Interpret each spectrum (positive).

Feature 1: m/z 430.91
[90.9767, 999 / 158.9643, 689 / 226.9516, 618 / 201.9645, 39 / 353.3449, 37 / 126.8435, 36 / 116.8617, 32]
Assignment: Reads as inorganic or metal-containing ion. RT = 6.3 min

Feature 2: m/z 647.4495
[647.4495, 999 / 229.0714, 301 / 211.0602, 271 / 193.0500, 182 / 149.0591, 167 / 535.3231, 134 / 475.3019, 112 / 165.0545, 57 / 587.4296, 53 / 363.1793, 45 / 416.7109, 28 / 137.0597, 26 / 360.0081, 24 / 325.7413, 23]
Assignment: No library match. No confident formula. RT = 6.5 min

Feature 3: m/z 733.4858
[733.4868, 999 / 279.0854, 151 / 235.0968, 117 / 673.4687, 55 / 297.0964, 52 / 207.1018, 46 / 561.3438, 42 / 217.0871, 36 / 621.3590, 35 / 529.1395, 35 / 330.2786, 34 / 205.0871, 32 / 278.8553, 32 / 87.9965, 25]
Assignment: Best ion formula, uncertain: C37H73NaO10P+. RT = 6.4 min

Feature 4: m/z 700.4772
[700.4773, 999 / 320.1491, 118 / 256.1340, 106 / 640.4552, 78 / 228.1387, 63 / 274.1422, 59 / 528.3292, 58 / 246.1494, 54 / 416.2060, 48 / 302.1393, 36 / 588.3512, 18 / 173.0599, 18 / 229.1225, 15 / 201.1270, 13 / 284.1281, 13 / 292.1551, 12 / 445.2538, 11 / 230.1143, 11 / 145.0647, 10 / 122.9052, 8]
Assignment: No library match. No confident formula. RT = 6.1 min

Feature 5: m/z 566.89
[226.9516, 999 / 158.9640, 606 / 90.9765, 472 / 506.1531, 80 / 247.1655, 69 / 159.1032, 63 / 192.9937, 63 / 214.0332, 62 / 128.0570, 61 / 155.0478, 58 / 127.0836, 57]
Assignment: Reads as inorganic or metal-containing ion. RT = 6.4 min

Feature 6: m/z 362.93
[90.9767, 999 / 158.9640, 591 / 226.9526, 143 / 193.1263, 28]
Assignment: Likely salt cluster ion: C2H9O10SNa6+. RT = 6.5 min

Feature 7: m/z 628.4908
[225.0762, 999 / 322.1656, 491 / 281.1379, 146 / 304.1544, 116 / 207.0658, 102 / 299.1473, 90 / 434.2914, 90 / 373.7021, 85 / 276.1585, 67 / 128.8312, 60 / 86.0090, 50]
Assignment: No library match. No confident formula. RT = 6.1 min

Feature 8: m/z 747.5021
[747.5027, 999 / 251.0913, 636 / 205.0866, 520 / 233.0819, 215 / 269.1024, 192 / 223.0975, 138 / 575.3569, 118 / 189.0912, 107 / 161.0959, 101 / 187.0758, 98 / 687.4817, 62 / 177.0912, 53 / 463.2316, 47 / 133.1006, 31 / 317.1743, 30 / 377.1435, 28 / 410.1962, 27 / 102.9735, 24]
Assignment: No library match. No confident formula. RT = 6.5 min

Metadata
Sample origin: Bacillus subtilis
Mass spectrometer: Q Exactive
Medium: LB
Material: cell-free supernatant
Title: Bacilus subtilis fungus interaction II
Keywords: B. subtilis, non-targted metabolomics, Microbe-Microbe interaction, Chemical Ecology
